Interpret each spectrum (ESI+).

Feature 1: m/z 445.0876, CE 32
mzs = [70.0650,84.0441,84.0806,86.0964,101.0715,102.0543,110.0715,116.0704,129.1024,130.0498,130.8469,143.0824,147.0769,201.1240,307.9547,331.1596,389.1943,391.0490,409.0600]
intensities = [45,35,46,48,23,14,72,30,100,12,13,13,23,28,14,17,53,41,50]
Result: Low-mass fragments fit 147.0769 C5H11N2O3+, 130.0498 C5H8NO3+, 129.1024 C6H13N2O+, 116.0704 C5H10NO2+, 110.0715 C5H8N3+, 101.0715 C4H9N2O+, 86.0964 C5H12N+, 84.0806 C5H10N+, 84.0441 C4H6NO+, 70.0650 C4H8N+. No confident formula. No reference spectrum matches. RT = 4.0 min

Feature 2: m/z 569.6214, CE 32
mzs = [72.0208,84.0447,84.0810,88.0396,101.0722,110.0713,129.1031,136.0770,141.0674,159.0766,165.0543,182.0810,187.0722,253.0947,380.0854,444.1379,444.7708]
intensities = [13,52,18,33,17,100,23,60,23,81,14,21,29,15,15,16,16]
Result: Low-mass fragments fit 159.0766 C6H11N2O3+, 110.0713 C5H8N3+, 88.0396 C3H6NO2+, 84.0810 C5H10N+, 84.0447 C4H6NO+. No confident formula. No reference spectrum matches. The spectrum may be mixed. RT = 3.6 min

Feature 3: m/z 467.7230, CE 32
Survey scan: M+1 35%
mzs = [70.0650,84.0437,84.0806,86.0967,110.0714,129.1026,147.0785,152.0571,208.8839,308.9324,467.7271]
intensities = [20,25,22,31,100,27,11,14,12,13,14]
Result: Low-mass fragments fit 129.1026 C6H13N2O+, 110.0714 C5H8N3+, 86.0967 C5H12N+, 84.0806 C5H10N+, 70.0650 C4H8N+. No confident formula. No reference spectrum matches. RT = 4.0 min

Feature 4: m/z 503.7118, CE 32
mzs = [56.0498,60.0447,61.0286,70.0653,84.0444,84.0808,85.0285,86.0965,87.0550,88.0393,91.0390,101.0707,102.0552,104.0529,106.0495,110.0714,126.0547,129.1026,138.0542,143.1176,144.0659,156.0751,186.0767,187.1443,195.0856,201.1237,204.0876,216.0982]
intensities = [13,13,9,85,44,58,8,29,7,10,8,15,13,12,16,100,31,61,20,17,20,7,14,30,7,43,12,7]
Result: Low-mass fragments fit 144.0659 C6H10NO3+, 143.1176 C7H15N2O+, 129.1026 C6H13N2O+, 126.0547 C6H8NO2+, 110.0714 C5H8N3+, 106.0495 C3H8NO3+, 102.0552 C4H8NO2+, 101.0707 C4H9N2O+, 91.0390 C3H7O3+, 88.0393 C3H6NO2+, 87.0550 C3H7N2O+, 86.0965 C5H12N+, 85.0285 C4H5O2+, 84.0808 C5H10N+, 84.0444 C4H6NO+, 70.0653 C4H8N+, 61.0286 C2H5O2+, 60.0447 C2H6NO+, 56.0498 C3H6N+. No confident formula. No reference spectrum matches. The spectrum may be mixed. RT = 3.8 min

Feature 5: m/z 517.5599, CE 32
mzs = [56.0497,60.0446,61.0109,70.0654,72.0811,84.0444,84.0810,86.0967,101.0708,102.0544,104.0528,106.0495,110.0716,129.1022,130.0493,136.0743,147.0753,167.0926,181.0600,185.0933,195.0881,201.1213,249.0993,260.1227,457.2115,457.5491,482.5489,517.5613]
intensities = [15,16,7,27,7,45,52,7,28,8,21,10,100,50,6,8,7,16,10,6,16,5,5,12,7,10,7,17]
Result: Low-mass fragments fit 167.0926 C7H11N4O+, 129.1022 C6H13N2O+, 110.0716 C5H8N3+, 106.0495 C3H8NO3+, 101.0708 C4H9N2O+, 86.0967 C5H12N+, 84.0810 C5H10N+, 84.0444 C4H6NO+, 72.0811 C4H10N+, 70.0654 C4H8N+, 60.0446 C2H6NO+, 56.0497 C3H6N+. No confident formula. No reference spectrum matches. RT = 3.8 min

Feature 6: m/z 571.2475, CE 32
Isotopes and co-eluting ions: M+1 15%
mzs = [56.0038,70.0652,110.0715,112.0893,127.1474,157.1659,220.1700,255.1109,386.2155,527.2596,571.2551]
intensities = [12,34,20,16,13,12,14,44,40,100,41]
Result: Mass differences fit CO2 to 527.2596. Low-mass fragments fit 110.0715 C5H8N3+, 70.0652 C4H8N+. No confident formula. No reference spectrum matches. RT = 3.2 min

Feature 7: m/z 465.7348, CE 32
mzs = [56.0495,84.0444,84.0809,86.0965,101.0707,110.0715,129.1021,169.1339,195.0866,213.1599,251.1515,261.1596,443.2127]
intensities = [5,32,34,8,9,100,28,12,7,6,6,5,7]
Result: Low-mass fragments fit 169.1339 C9H17N2O+, 129.1021 C6H13N2O+, 110.0715 C5H8N3+, 101.0707 C4H9N2O+, 86.0965 C5H12N+, 84.0809 C5H10N+, 84.0444 C4H6NO+. No confident formula. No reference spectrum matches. The spectrum may be mixed. RT = 3.4 min

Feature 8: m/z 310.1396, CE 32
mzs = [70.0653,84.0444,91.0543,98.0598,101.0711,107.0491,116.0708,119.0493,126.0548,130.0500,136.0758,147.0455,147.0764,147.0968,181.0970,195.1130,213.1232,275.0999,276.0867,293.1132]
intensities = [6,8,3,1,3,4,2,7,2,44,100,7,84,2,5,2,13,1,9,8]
ion = ["C4H8N+","C4H6NO+","","","","","","C8H7O+","","C5H8NO3+","C8H10NO+","","C5H11N2O3+","","C9H13N2O2+","","C10H17N2O3+ loss of C4H3NO2","","","C14H17N2O5+ loss of NH3"]
Result: [M+H]+ of C14H19N3O5; probably tyrosylglutamine, NC(=O)CCC(NC(=O)C(N)Cc1ccc(O)cc1)C(=O)O or a near isomer. Likely class: Carboxylic acids and derivatives. (p = 0.77) The spectrum may be mixed. RT = 3.3 min.
Possible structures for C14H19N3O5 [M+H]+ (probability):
tyrosylglutamine, NC(=O)CCC(NC(=O)C(N)Cc1ccc(O)cc1)C(=O)O 77%
not listed 23%

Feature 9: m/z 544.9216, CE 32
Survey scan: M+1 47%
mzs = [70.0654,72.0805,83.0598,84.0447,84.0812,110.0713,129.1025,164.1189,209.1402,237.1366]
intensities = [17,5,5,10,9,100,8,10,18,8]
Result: Low-mass fragments fit 129.1025 C6H13N2O+, 110.0713 C5H8N3+, 84.0812 C5H10N+, 84.0447 C4H6NO+, 72.0805 C4H10N+, 70.0654 C4H8N+. No confident formula. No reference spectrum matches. RT = 3.6 min

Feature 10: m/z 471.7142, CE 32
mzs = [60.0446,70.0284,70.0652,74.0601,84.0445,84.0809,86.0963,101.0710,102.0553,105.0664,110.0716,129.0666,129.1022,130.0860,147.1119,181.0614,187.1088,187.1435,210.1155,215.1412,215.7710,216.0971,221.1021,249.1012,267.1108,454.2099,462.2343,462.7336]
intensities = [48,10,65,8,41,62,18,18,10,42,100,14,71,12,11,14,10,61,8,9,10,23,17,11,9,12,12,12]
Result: Low-mass fragments fit 130.0860 C6H12NO2+, 129.1022 C6H13N2O+, 110.0716 C5H8N3+, 105.0664 C3H9N2O2+, 102.0553 C4H8NO2+, 101.0710 C4H9N2O+, 86.0963 C5H12N+, 84.0809 C5H10N+, 84.0445 C4H6NO+, 74.0601 C3H8NO+, 70.0652 C4H8N+, 70.0284 C3H4NO+, 60.0446 C2H6NO+. No confident formula. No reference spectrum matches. The spectrum may be mixed. RT = 3.6 min

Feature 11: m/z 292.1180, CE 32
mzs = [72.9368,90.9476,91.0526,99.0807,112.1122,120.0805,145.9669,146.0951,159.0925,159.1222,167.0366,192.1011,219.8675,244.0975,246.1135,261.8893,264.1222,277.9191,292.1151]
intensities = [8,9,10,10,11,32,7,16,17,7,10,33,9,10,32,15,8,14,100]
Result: Mass differences fit CH2O2 to 246.1135. Low-mass fragments fit 120.0805 C8H10N+, 112.1122 C7H14N+, 99.0807 C6H11O+. No confident formula. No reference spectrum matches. The spectrum may be mixed. RT = 3.7 min

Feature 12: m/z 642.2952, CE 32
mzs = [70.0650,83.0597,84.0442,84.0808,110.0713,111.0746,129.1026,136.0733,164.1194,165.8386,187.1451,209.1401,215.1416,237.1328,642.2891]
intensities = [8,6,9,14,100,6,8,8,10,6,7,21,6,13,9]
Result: Low-mass fragments fit 129.1026 C6H13N2O+, 110.0713 C5H8N3+, 84.0808 C5H10N+, 84.0442 C4H6NO+, 70.0650 C4H8N+. No confident formula. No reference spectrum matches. RT = 3.6 min

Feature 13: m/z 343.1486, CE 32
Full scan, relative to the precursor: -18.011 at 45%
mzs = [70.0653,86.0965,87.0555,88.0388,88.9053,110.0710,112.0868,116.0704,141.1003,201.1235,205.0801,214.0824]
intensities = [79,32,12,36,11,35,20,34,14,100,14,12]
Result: Low-mass fragments fit 116.0704 C5H10NO2+, 112.0868 C5H10N3+, 110.0710 C5H8N3+, 88.0388 C3H6NO2+, 87.0555 C3H7N2O+, 86.0965 C5H12N+, 70.0653 C4H8N+. No confident formula. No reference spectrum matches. RT = 3.2 min

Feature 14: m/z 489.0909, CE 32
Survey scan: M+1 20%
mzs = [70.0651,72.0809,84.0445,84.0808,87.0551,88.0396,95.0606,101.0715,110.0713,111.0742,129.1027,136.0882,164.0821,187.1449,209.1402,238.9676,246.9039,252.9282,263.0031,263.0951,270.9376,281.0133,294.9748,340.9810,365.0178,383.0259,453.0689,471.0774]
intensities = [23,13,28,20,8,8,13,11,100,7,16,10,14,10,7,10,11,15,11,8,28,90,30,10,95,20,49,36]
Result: Mass differences fit 2 H2O to 453.0689. Low-mass fragments fit 129.1027 C6H13N2O+, 110.0713 C5H8N3+, 101.0715 C4H9N2O+, 95.0606 C5H7N2+, 88.0396 C3H6NO2+, 87.0551 C3H7N2O+, 84.0808 C5H10N+, 84.0445 C4H6NO+, 72.0809 C4H10N+, 70.0651 C4H8N+. No confident formula. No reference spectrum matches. RT = 3.8 min

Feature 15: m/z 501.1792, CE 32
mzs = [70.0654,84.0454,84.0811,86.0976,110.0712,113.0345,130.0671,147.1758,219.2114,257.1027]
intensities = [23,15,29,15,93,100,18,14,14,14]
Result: Low-mass fragments fit 113.0345 C4H5N2O2+, 110.0712 C5H8N3+, 84.0811 C5H10N+, 70.0654 C4H8N+. No confident formula. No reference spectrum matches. RT = 3.6 min

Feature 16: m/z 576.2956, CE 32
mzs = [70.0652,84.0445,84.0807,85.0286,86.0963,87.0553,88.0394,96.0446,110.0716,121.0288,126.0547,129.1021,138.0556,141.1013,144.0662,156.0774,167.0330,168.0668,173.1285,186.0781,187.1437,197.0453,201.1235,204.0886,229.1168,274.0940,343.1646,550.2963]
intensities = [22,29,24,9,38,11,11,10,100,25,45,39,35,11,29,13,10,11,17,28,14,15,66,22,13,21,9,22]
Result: Low-mass fragments fit 173.1285 C8H17N2O2+, 144.0662 C6H10NO3+, 138.0556 C7H8NO2+, 129.1021 C6H13N2O+, 126.0547 C6H8NO2+, 110.0716 C5H8N3+, 96.0446 C5H6NO+, 88.0394 C3H6NO2+, 87.0553 C3H7N2O+, 86.0963 C5H12N+, 85.0286 C4H5O2+, 84.0807 C5H10N+, 84.0445 C4H6NO+, 70.0652 C4H8N+. No confident formula. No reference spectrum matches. RT = 4.1 min

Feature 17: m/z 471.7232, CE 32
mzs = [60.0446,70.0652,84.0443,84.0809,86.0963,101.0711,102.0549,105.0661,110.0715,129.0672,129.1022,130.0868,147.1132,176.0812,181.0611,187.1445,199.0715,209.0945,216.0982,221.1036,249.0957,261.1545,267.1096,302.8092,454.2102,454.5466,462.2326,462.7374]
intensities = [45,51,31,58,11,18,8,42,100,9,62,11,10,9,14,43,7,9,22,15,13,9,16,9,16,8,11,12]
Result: Low-mass fragments fit 147.1132 C6H15N2O2+, 130.0868 C6H12NO2+, 129.1022 C6H13N2O+, 110.0715 C5H8N3+, 105.0661 C3H9N2O2+, 102.0549 C4H8NO2+, 101.0711 C4H9N2O+, 86.0963 C5H12N+, 84.0809 C5H10N+, 84.0443 C4H6NO+, 70.0652 C4H8N+, 60.0446 C2H6NO+. No confident formula. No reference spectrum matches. The spectrum may be mixed. RT = 3.6 min

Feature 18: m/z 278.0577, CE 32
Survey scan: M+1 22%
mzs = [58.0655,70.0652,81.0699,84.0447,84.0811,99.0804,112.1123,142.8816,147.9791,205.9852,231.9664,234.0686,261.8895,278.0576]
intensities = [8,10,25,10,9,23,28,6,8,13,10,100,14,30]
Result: Mass differences fit CO2 to 234.0686. Candidate ion formulas, none certain: C13H13NO4P+, score 0.90. Top candidate: [M+H]+ of C13H12NO4P. Assuming C13H13NO4P+: peaks explained: 147.9791 C3H3NO4P+, 84.0447 C4H6NO+, 81.0699 C6H9+, 70.0652 C4H8N+, 58.0655 C3H8N+. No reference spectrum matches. RT = 3.5 min

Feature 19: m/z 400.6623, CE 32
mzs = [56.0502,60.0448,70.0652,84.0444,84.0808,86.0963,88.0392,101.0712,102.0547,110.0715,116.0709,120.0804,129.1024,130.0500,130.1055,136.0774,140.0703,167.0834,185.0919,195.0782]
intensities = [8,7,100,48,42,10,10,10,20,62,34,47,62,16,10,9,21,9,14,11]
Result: Low-mass fragments fit 130.0500 C5H8NO3+, 129.1024 C6H13N2O+, 120.0804 C8H10N+, 116.0709 C5H10NO2+, 110.0715 C5H8N3+, 102.0547 C4H8NO2+, 101.0712 C4H9N2O+, 88.0392 C3H6NO2+, 86.0963 C5H12N+, 84.0808 C5H10N+, 84.0444 C4H6NO+, 70.0652 C4H8N+, 60.0448 C2H6NO+. No confident formula. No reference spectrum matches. The spectrum may be mixed. RT = 3.5 min

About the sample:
Sample origin: Homo sapiens
Acquired on: Thermo Q Exactive HF-X Orbitrap
Preparation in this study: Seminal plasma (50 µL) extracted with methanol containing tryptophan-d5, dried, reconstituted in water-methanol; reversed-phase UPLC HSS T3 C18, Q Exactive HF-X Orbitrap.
This injection: clinical group: normal semen quality; material: seminal plasma; birth outcome: Not-live birth; chromatography: Reversed phase; Acquity UPLC HSS T3 C18 (100 x 2.1mm, 1.8um)
Dataset: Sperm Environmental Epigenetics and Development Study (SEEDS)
